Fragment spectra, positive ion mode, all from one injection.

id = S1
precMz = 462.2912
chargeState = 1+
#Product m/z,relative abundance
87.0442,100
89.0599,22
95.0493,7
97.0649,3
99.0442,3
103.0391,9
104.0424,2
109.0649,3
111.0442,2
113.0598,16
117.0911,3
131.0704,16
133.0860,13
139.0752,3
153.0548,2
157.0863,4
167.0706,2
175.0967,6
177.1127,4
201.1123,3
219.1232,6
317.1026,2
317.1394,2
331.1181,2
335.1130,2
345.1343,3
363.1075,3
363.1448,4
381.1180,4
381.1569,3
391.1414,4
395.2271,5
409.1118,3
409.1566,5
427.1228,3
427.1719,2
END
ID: C19H44NO11+; most likely C19H40O11 as [M+NH4]+. No structure assigned. Class: Organooxygen compounds. Elutes at 4.0 min.
Peak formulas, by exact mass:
- 395.2271 C18H35O9+ (CH9NO2 lost)
- 219.1232 C10H19O5+
- 175.0967 C8H15O4+
- 133.0860 C6H13O3+
- 131.0704 C6H11O3+
- 113.0598 C6H9O2+
- 103.0391 C4H7O3+
- 95.0493 C6H7O+
- 89.0599 C4H9O2+
- 87.0442 C4H7O2+
Possible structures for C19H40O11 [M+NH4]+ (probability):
- COC(O)COCCOCCOCCOCCOCCOCCOCCOCCO: 18%
- OCCOCCOCCOCCOCCOCCOCCOCCOCCOCO: 5%
- none of these: 77%

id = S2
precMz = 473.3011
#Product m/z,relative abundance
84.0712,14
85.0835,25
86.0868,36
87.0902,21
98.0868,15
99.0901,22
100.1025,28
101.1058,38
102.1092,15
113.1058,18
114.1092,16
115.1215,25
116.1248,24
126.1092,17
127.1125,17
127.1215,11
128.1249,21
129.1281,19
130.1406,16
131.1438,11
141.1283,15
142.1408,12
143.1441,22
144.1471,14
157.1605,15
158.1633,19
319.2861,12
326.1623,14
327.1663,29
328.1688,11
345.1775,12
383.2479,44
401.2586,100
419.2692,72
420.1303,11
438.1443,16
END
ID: Losses from the precursor: 3 H2O to 419.2692. Small ions: 131.1438 C8H19O+, 129.1281 C8H17O+, 127.1125 C8H15O+. Elutes at 4.0 min.

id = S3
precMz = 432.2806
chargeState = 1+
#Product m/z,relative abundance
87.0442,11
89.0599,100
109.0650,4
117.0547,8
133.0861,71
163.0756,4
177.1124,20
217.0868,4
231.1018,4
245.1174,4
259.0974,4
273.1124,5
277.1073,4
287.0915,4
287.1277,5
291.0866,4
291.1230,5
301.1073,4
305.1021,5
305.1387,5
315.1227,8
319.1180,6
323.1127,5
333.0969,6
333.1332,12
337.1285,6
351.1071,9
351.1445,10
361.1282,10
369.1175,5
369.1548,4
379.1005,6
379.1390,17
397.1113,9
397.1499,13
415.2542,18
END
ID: Ion formula probably C18H42NO10+. Elutes at 4.1 min.
Peak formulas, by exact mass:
- 415.2542 C18H39O10+ (NH3 lost)
- 177.1124 C8H17O4+
- 133.0861 C6H13O3+
- 117.0547 C5H9O3+
- 89.0599 C4H9O2+
- 87.0442 C4H7O2+

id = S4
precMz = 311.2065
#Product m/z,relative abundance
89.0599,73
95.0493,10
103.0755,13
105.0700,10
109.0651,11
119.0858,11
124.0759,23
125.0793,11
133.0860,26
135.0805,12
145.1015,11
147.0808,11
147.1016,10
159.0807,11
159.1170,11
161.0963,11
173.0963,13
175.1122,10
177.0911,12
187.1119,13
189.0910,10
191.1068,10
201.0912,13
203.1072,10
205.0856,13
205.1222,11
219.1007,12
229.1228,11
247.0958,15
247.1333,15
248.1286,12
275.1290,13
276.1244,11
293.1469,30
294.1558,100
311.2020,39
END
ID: Ion formula probably C14H31O7+. This scan alone may not settle the call. Some main peaks are unassigned, so the spectrum may be mixed. Elutes at 4.1 min.

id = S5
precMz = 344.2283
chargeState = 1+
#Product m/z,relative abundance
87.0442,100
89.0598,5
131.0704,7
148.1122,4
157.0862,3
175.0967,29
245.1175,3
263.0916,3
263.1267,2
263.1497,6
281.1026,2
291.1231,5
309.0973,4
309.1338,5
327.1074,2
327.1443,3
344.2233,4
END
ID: [M+NH4]+ of C14H30O8; best candidate, uncertain: heptaethylene glycol, OCCOCCOCCOCCOCCOCCOCCO. Elutes at 4.1 min.
Peak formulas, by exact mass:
- 263.1497 C12H23O6+ (C2H11NO2 lost)
- 175.0967 C8H15O4+
- 131.0704 C6H11O3+
- 89.0598 C4H9O2+
- 87.0442 C4H7O2+
Possible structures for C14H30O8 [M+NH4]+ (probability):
- heptaethylene glycol, OCCOCCOCCOCCOCCOCCOCCO: 69%
- none of these: 31%

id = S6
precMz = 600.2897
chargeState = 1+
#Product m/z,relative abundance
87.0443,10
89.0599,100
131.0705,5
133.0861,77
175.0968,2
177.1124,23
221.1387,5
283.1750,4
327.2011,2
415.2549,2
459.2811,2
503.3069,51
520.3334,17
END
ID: [M+NH4]+ of C22H46O15S; best candidate, uncertain: O=S(=O)(O)OCCOCCOCCOCCOCCOCCOCCOCCOCCOCCOCCO. Elutes at 4.1 min.
Peak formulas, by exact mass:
- 503.3069 C22H47O12+ (H3NO3S lost)
- 221.1387 C10H21O5+
- 177.1124 C8H17O4+
- 133.0861 C6H13O3+
- 131.0705 C6H11O3+
- 89.0599 C4H9O2+
- 87.0443 C4H7O2+
Possible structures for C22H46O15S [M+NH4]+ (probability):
- O=S(=O)(O)OCCOCCOCCOCCOCCOCCOCCOCCOCCOCCOCCO: 67%
- none of these: 33%

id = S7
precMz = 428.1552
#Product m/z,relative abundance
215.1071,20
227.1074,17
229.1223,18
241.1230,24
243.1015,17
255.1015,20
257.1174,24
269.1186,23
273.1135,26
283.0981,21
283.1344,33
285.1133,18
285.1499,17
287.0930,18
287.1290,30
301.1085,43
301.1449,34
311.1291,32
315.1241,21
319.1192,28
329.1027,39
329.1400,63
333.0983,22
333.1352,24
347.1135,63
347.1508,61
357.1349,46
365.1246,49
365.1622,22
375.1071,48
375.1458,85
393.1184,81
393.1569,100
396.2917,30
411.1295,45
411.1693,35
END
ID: C19H26NO10+; most likely C19H22O10 as [M+NH4]+. No structure assigned. Elutes at 4.1 min.
Peak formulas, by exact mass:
- 411.1295 C19H23O10+ (NH3 lost)
- 393.1184 C19H21O9+ (H2O + NH3 lost)
- 375.1071 C19H19O8+ (2 H2O + NH3 lost)
- 365.1246 C18H21O8+ (CH5NO2 lost)
- 347.1135 C18H19O7+ (CH7NO3 lost)
- 333.0983 C17H17O7+ (C2H9NO3 lost)
- 329.1027 C18H17O6+ (CH9NO4 lost)
- 319.1192 C17H19O6+
- 315.1241 C18H19O5+
- 301.1449 C18H21O4+
- 301.1085 C17H17O5+
- 287.1290 C17H19O4+
- 285.1499 C18H21O3+
- 285.1133 C17H17O4+
- 273.1135 C16H17O4+
- 269.1186 C17H17O3+
- 257.1174 C16H17O3+
- 255.1015 C16H15O3+
- 243.1015 C15H15O3+
- 241.1230 C16H17O2+
- 229.1223 C15H17O2+
- 227.1074 C15H15O2+
- 215.1071 C14H15O2+

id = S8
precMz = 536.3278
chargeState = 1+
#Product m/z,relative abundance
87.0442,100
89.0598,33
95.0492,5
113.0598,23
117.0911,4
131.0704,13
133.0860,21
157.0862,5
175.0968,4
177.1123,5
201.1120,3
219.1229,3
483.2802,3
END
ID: C22H50NO13+; most likely C22H46O13 as [M+NH4]+. No structure assigned. Elutes at 4.1 min.
Peak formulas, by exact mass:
- 177.1123 C8H17O4+
- 175.0968 C8H15O4+
- 157.0862 C8H13O3+
- 133.0860 C6H13O3+
- 131.0704 C6H11O3+
- 113.0598 C6H9O2+
- 95.0492 C6H7O+
- 89.0598 C4H9O2+
- 87.0442 C4H7O2+

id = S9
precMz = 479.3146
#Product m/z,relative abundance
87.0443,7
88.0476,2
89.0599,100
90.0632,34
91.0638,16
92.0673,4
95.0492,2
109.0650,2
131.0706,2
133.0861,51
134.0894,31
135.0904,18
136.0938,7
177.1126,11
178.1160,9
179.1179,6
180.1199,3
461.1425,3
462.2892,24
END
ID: Losses from the precursor: NH3 to 462.2892. Small ions: 133.0861 C6H13O3+, 89.0599 C4H9O2+, 87.0443 C4H7O2+. Elutes at 4.1 min.

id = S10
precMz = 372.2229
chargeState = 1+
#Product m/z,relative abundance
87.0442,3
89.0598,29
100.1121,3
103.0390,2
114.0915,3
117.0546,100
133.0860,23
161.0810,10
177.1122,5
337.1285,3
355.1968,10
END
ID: Likely COC(=O)COCCOCCOCCOCCOCCOCCO (C15H30O9, [M+NH4]+). Elutes at 4.1 min.
Peak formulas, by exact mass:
- 355.1968 C15H31O9+ (NH3 lost)
- 177.1122 C8H17O4+
- 161.0810 C7H13O4+
- 133.0860 C6H13O3+
- 117.0546 C5H9O3+
- 89.0598 C4H9O2+
Possible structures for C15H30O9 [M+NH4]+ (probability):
- COC(=O)COCCOCCOCCOCCOCCOCCO: 73%
- O=C(O)CCOCCOCCOCCOCCOCCOCCO: 5%
- none of these: 22%

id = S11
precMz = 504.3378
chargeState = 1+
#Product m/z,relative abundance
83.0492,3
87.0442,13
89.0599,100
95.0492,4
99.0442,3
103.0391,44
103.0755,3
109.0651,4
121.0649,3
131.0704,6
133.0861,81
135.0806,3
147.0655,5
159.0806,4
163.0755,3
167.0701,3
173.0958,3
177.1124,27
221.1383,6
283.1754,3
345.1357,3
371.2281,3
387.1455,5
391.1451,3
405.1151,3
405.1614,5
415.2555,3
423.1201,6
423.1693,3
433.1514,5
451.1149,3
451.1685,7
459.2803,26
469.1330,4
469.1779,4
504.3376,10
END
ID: C22H50NO11+; most likely C22H46O11 as [M+NH4]+. No structure assigned. Elutes at 4.1 min.
Peak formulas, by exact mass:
- 504.3376 C22H50NO11+ (precursor)
- 459.2803 C20H43O11+ (C2H7N lost)
- 221.1383 C10H21O5+
- 177.1124 C8H17O4+
- 147.0655 C6H11O4+
- 133.0861 C6H13O3+
- 131.0704 C6H11O3+
- 109.0651 C7H9O+
- 103.0391 C4H7O3+
- 95.0492 C6H7O+
- 89.0599 C4H9O2+
- 87.0442 C4H7O2+
Possible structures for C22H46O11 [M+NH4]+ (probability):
- CCOCCOCCOCCOCCOCCOCCOCCOCCOCCOCCO: 30%
- none of these: 70%

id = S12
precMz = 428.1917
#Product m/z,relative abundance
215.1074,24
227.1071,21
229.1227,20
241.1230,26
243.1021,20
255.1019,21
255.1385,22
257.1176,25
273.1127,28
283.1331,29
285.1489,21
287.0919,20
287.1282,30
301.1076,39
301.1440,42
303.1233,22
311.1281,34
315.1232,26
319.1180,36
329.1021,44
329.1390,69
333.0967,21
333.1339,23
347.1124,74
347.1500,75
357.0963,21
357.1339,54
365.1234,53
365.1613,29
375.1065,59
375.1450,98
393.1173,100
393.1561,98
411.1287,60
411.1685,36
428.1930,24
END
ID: C20H30NO9+; most likely C20H26O9 as [M+NH4]+. No structure assigned. Elutes at 4.2 min.
Peak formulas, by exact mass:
- 428.1930 C20H30NO9+ (precursor)
- 393.1561 C20H25O8+ (H2O + NH3 lost)
- 375.1450 C20H23O7+ (2 H2O + NH3 lost)
- 365.1613 C19H25O7+ (CH5NO2 lost)
- 365.1234 C18H21O8+ (C2H9NO lost)
- 357.1339 C20H21O6+ (H9NO3 lost)
- 347.1500 C19H23O6+ (CH7NO3 lost)
- 347.1124 C18H19O7+ (C2H11NO2 lost)
- 333.1339 C18H21O6+ (C2H9NO3 lost)
- 333.0967 C17H17O7+ (C3H13NO2 lost)
- 329.1390 C19H21O5+ (CH9NO4 lost)
- 329.1021 C18H17O6+ (C2H13NO3 lost)
- 319.1180 C17H19O6+
- 315.1232 C18H19O5+
- 311.1281 C19H19O4+
- 303.1233 C17H19O5+
- 301.1440 C18H21O4+
- 301.1076 C17H17O5+
- 287.1282 C17H19O4+
- 285.1489 C18H21O3+
- 283.1331 C18H19O3+
- 255.1385 C17H19O2+
- 229.1227 C15H17O2+
- 227.1071 C15H15O2+
- 215.1074 C14H15O2+

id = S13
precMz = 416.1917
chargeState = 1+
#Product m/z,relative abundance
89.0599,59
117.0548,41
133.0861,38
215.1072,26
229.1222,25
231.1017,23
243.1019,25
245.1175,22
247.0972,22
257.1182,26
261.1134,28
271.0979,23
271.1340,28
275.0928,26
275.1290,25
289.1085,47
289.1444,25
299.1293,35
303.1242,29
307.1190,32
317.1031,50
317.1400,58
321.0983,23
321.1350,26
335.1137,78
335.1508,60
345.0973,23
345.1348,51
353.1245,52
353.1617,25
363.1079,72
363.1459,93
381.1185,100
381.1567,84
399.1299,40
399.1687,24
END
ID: C19H30NO9+; most likely C19H26O9 as [M+NH4]+. No structure assigned. Elutes at 4.3 min.
Peak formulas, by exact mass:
- 353.1245 C17H21O8+ (C2H9NO lost)
- 345.1348 C19H21O6+ (H9NO3 lost)
- 335.1137 C17H19O7+ (C2H11NO2 lost)
- 321.0983 C16H17O7+ (C3H13NO2 lost)
- 317.1031 C17H17O6+ (C2H13NO3 lost)
- 307.1190 C16H19O6+
- 303.1242 C17H19O5+
- 299.1293 C18H19O4+
- 289.1444 C17H21O4+
- 289.1085 C16H17O5+
- 275.1290 C16H19O4+
- 271.1340 C17H19O3+
- 257.1182 C16H17O3+
- 215.1072 C14H15O2+
- 133.0861 C6H13O3+
- 117.0548 C5H9O3+
- 89.0599 C4H9O2+

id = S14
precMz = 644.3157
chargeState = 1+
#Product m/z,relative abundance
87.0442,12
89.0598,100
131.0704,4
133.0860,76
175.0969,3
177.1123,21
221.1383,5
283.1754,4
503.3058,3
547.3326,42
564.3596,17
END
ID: [M+NH4]+ of C24H50O16S; best candidate, uncertain: O=S(=O)(O)OCCOCCOCCOCCOCCOCCOCCOCCOCCOCCOCCOCCO. Elutes at 4.3 min.
Peak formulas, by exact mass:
- 547.3326 C24H51O13+ (H3NO3S lost)
- 221.1383 C10H21O5+
- 177.1123 C8H17O4+
- 133.0860 C6H13O3+
- 131.0704 C6H11O3+
- 89.0598 C4H9O2+
- 87.0442 C4H7O2+
Possible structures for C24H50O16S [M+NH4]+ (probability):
- O=S(=O)(O)OCCOCCOCCOCCOCCOCCOCCOCCOCCOCCOCCOCCO: 64%
- none of these: 36%

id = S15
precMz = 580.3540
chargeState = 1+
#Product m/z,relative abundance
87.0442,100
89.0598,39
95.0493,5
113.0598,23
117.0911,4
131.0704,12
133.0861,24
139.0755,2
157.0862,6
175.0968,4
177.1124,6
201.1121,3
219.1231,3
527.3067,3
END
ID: Ion formula probably C24H54NO14+. Class: Organooxygen compounds. Elutes at 4.3 min.
Peak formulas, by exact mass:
- 177.1124 C8H17O4+
- 175.0968 C8H15O4+
- 157.0862 C8H13O3+
- 133.0861 C6H13O3+
- 131.0704 C6H11O3+
- 117.0911 C6H13O2+
- 113.0598 C6H9O2+
- 95.0493 C6H7O+
- 89.0598 C4H9O2+
- 87.0442 C4H7O2+
Possible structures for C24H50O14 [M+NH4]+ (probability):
- OCCOCCOCCOCCOCCOCCOCCOCCOCCOCCOCCOCCOO: 20%
- OCCOCCOCCOCCOCCOCCOOCCOCCOCCOCCOCCOCCO: 4%
- none of these: 76%

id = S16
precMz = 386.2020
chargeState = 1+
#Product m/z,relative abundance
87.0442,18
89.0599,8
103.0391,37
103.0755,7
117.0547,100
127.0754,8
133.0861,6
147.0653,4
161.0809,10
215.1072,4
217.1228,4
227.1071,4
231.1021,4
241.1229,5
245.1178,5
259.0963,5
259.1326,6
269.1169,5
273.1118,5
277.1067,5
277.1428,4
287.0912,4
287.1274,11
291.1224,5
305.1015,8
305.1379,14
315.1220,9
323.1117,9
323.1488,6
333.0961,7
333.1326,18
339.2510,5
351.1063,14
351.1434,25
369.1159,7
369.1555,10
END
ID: [M+NH4]+ of C15H28O10; a weak lead is COC(=O)COCCOCCOCCOCCOCCOCC(=O)O or something close to it. Elutes at 4.3 min.
Peak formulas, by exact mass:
- 161.0809 C7H13O4+
- 133.0861 C6H13O3+
- 127.0754 C7H11O2+
- 117.0547 C5H9O3+
- 103.0755 C5H11O2+
- 103.0391 C4H7O3+
- 89.0599 C4H9O2+
- 87.0442 C4H7O2+
Possible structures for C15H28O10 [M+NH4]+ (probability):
- COC(=O)COCCOCCOCCOCCOCCOCC(=O)O: 25%
- none of these: 75%

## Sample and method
Source given for the study: environmental samples
MS platform: Q Exactive
Preparation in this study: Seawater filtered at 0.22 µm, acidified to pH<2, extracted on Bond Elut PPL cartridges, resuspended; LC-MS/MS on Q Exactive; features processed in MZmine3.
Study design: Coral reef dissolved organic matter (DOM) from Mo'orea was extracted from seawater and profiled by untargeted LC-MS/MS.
Material: seawater DOM (PPL extract)
Method: Q Exactive LC-MS/MS, PPL extract
Setting: coral reef, Mo'orea
Study: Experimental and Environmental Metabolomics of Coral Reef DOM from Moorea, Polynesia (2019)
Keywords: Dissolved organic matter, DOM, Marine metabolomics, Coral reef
